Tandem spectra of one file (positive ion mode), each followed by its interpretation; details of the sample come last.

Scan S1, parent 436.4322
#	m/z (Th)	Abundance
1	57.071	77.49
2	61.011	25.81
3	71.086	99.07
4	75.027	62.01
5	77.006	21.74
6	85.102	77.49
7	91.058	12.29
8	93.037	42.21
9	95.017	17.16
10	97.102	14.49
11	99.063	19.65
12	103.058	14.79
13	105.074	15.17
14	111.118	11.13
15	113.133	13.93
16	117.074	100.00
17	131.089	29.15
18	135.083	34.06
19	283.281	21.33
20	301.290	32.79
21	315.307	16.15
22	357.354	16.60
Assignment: Fragments with one fitting formula: 113.133 C8H17+, 111.118 C8H15+, 97.102 C7H13+, 85.102 C6H13+, 71.086 C5H11+. tR 607 s. CE 30.

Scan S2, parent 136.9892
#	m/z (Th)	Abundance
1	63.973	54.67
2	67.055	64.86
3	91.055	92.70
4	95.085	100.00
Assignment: Reads as iron adduct ion (FeC2H9O3+). This scan alone may not settle the call. tR 607 s. CE 30.

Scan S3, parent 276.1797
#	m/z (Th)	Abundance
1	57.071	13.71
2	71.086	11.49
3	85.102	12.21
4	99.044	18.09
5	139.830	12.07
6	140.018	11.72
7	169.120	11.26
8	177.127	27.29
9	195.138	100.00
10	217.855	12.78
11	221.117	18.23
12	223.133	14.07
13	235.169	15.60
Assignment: Ion formula probably C13H26NO5+. tR 609 s. CE 30.
Fragment ions: 57.071: C4H9+ | 71.086: C5H11+ | 85.102: C6H13+ | 99.044: C5H7O2+ | 195.138: C12H19O2+ loss of CH7NO3 | 223.133: C13H19O3+ loss of 2 H2O + NH3

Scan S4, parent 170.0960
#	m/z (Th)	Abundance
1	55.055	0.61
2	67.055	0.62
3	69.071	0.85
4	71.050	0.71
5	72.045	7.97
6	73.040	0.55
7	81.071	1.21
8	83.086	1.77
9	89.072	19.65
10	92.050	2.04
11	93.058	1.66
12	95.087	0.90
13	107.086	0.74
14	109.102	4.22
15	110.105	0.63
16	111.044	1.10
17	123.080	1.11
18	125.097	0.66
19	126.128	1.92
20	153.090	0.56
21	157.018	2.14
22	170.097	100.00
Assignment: Ion formula C12H12N+; adduct and structure open. tR 609 s. CE 30.

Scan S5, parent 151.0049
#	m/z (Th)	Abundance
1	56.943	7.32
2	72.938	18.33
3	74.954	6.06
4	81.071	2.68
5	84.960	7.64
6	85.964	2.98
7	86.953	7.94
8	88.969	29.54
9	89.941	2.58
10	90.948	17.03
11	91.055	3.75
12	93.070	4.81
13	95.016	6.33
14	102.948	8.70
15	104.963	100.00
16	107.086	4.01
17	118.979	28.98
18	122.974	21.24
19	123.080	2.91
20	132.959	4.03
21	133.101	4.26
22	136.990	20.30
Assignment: Likely inorganic or metal-containing ion. tR 611 s. CE 30.

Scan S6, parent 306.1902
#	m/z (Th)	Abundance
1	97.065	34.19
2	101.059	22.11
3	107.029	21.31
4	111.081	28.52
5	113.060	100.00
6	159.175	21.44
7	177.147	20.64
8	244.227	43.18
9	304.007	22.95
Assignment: Ion formula probably C14H28NO6+. tR 608 s. CE 30.
Fragment ions: 97.065: C6H9O+ | 101.059: C5H9O2+ | 111.081: C7H11O+ | 113.060: C6H9O2+ | 159.175: C10H23O+

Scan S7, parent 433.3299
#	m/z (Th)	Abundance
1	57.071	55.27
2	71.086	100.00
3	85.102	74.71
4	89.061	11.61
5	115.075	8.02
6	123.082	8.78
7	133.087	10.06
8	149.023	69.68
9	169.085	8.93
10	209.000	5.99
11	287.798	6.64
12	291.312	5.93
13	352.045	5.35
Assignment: Ion formula probably C27H45O4+. This spectrum alone may not be enough to confirm it. tR 608 s. CE 30.
Fragment ions: 57.071: C4H9+ | 71.086: C5H11+ | 85.102: C6H13+ | 115.075: C6H11O2+ | 123.082: C8H11O+

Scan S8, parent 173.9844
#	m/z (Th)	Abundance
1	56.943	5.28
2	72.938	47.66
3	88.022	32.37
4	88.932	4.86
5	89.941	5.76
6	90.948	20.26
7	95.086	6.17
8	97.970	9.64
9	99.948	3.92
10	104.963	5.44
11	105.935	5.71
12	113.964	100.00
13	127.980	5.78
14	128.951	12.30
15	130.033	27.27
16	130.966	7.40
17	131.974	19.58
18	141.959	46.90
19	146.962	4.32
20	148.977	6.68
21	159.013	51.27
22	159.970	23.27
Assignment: Likely inorganic or metal-containing ion. tR 607 s. CE 30.

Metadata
Species: Homo sapiens
Mass spectrometer: Agilent 6545 QTOF
Material: breast cancer cells
Extract: 80% methanol
Strain: MDA-MB-231
Genotype: control (empty vector)
Run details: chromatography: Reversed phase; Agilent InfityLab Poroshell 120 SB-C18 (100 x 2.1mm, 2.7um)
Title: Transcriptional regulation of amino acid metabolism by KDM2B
